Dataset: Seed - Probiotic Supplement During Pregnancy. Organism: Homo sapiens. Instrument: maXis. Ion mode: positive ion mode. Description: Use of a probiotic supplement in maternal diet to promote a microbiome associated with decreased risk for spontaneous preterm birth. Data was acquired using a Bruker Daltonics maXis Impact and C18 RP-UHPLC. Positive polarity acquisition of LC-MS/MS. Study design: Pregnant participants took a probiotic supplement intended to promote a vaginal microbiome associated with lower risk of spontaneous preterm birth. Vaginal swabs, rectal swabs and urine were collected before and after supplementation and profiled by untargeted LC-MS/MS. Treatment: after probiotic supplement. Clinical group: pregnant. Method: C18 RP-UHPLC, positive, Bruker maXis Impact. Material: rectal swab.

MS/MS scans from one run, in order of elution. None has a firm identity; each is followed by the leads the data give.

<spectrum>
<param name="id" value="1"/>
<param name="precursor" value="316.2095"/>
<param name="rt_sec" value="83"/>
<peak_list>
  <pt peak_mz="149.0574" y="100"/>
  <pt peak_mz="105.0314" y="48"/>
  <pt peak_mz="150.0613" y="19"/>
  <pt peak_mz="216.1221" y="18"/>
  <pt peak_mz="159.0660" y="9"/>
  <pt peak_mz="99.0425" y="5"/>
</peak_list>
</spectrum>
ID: Best ion formula, uncertain: C16H30NO5+. A better scan would help confirm this. Some main peaks are unassigned, so the spectrum may be mixed.

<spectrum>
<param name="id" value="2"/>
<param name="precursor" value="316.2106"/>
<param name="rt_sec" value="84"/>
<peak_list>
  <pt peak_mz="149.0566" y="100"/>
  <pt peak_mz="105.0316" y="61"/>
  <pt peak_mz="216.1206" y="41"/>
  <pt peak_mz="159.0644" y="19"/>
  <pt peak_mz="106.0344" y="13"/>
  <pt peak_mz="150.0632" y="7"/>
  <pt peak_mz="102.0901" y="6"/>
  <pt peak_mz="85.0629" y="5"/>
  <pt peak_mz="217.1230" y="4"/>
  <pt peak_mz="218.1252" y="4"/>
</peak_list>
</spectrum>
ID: Best ion formula, uncertain: C16H30NO5+. A better scan would help confirm this. Some main peaks are unassigned, so the spectrum may be mixed.

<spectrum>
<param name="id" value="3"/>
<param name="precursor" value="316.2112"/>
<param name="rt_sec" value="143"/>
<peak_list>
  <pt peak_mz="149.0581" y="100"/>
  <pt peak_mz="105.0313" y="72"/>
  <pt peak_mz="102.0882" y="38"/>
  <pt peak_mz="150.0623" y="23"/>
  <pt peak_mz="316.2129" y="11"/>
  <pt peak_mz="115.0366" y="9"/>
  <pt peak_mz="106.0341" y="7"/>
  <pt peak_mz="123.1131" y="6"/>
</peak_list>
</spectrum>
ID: Best ion formula, uncertain: C16H30NO5+. A better scan would help confirm this.

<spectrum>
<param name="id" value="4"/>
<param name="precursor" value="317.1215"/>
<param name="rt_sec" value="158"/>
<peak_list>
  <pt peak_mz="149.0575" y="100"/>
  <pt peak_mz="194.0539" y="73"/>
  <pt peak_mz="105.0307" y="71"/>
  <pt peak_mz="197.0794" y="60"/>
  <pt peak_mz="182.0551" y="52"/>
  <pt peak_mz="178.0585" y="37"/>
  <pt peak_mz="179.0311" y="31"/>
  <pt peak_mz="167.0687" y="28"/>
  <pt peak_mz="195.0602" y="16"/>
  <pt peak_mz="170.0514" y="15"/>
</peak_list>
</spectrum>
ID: Best ion formula, uncertain: C14H21O8+. A better scan would help confirm this. Some main peaks are unassigned, so the spectrum may be mixed.

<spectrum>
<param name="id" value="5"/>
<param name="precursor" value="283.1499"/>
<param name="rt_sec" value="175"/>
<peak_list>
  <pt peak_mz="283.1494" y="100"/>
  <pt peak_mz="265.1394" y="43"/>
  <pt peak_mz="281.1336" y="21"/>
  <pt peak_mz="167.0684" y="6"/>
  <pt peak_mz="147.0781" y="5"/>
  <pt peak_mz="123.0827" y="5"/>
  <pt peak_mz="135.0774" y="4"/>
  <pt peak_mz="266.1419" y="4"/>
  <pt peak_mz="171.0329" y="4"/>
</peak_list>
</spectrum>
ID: Best ion formula, uncertain: C13H24NaO5+.
Peak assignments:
- 135.0774: C7H12NaO+ (C6H12O4 lost)
- 147.0781: C8H12NaO+ (C5H12O4 lost)
- 167.0684: C7H12NaO3+ (C6H12O2 lost)
- 265.1394: C13H22NaO4+ (H2O lost)
- 283.1494: C13H24NaO5+ precursor

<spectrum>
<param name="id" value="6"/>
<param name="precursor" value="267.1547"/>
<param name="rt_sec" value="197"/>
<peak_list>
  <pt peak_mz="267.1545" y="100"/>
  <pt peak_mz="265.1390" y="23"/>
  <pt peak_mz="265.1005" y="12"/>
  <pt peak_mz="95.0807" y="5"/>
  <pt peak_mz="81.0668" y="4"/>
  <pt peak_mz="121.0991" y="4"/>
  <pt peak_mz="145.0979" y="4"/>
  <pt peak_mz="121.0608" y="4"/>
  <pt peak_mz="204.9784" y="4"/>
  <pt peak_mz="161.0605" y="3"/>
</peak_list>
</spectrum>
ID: Best ion formula, uncertain: C13H24NaO4+. A better scan would help confirm this.

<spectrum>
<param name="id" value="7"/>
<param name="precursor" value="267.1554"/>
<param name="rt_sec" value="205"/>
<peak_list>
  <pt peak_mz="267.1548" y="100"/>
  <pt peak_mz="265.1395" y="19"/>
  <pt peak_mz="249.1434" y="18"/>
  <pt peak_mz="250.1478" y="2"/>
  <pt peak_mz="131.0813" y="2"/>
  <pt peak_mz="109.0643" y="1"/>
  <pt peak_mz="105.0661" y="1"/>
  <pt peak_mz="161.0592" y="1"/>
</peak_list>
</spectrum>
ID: Ion formula C13H24NaO4+; adduct and structure open. A better scan would help confirm this.

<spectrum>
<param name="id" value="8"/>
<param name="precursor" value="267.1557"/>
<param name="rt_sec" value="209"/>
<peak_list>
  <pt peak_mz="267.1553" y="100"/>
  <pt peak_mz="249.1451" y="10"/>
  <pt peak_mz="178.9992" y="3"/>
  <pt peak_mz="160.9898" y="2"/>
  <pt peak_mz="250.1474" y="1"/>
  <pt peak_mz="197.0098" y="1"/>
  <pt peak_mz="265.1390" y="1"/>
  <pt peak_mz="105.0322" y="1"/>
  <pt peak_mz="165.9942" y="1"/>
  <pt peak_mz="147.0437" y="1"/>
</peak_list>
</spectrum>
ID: Tentatively Brassylic acid, O=C(O)CCCCCCCCCCCC(=O)O or a related isomer (C13H24O4, [M+Na]+).
Peak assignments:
- 249.1451: C13H22NaO3+ (H2O lost)
- 267.1553: C13H24NaO4+ precursor
Structure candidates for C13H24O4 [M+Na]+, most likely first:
- 0.37 Brassylic acid, O=C(O)CCCCCCCCCCCC(=O)O
- 0.63 something else

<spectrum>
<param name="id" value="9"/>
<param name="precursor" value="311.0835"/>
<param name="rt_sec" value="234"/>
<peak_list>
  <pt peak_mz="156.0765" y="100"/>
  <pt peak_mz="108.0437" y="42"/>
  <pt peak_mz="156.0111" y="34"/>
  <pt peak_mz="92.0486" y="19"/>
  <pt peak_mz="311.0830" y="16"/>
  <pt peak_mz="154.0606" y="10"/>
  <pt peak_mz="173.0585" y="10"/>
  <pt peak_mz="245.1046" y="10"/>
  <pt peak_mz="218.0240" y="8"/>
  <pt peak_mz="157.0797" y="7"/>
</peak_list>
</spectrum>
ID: [M+H]+ of C12H14N4O4S, probably Sulfadimethoxine, COc1cc(NS(=O)(=O)c2ccc(N)cc2)nc(OC)n1. Likely class: Benzene and substituted derivatives.
Peak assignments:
- 92.0486: C6H6N+
- 108.0437: C6H6NO+
- 154.0606: C6H8N3O2+ (C6H7NO2S lost)
- 156.0111: C6H6NO2S+ (C6H9N3O2 lost)
- 156.0765: C6H10N3O2+ (C6H5NO2S lost)
- 218.0240: C6H8N3O4S+ (C6H7N lost)
- 245.1046: C12H13N4O2+ (H2O2S lost)
- 311.0830: C12H15N4O4S+ precursor
Structure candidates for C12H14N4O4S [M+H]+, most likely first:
- 0.79 Sulfadimethoxine, COc1cc(NS(=O)(=O)c2ccc(N)cc2)nc(OC)n1
- 0.09 sulphamoprine, COc1cc(OC)nc(NS(=O)(=O)c2ccc(N)cc2)n1
- 0.05 Sulfadoxine, COc1ncnc(NS(=O)(=O)c2ccc(N)cc2)c1OC
- 0.07 something else

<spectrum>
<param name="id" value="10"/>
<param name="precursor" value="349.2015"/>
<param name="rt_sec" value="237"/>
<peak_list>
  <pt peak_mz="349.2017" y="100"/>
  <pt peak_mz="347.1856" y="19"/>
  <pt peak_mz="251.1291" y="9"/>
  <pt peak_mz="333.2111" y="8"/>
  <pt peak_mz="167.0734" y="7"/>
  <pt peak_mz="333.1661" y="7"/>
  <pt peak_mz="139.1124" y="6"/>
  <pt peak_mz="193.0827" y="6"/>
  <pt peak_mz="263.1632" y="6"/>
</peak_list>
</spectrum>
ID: Best ion formula, uncertain: C18H30NaO5+. This ion alone may not settle the call.

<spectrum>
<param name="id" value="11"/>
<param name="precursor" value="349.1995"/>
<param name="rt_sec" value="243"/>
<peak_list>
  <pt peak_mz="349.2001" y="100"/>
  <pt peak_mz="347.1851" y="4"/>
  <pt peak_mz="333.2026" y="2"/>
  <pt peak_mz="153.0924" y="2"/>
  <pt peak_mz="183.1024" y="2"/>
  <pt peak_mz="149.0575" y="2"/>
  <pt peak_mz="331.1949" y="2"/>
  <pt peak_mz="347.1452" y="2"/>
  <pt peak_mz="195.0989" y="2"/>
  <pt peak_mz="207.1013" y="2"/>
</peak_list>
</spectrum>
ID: Best ion formula, uncertain: C18H30NaO5+. This ion alone may not settle the call.

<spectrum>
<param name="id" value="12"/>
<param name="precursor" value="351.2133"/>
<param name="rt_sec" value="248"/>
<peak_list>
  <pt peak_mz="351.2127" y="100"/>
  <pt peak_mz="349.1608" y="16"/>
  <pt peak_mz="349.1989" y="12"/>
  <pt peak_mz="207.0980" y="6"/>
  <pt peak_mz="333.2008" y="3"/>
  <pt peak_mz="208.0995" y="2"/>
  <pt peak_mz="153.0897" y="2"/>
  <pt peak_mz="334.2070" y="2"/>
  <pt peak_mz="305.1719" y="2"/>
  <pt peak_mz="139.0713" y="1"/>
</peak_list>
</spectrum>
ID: Best ion formula, uncertain: C18H32NaO5+.

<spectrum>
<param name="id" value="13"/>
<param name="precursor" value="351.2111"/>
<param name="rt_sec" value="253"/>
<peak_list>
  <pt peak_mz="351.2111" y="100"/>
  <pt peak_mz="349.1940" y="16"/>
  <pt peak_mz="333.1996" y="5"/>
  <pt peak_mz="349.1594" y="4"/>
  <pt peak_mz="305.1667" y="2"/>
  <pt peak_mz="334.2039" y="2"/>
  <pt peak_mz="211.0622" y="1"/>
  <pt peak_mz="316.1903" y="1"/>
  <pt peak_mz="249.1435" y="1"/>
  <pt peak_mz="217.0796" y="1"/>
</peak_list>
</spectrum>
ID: Best ion formula, uncertain: C18H32NaO5+. A better scan would help confirm this.

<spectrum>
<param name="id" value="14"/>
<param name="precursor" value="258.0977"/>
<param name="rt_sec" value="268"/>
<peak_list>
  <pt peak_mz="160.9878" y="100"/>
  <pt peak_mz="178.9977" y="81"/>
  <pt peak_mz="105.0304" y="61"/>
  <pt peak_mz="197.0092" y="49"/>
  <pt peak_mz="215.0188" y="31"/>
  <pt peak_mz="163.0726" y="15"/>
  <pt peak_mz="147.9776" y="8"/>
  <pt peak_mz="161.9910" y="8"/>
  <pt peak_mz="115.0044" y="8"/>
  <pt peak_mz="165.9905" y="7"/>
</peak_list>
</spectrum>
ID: Likely metal adduct ion.

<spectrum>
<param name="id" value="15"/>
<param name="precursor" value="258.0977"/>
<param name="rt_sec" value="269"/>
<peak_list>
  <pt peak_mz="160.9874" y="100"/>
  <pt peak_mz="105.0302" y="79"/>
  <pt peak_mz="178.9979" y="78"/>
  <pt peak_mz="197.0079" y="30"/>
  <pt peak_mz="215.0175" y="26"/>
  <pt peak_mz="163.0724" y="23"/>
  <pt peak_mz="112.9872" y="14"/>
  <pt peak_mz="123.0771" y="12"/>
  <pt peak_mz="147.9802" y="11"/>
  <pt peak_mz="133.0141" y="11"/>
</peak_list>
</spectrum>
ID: Likely metal adduct ion.
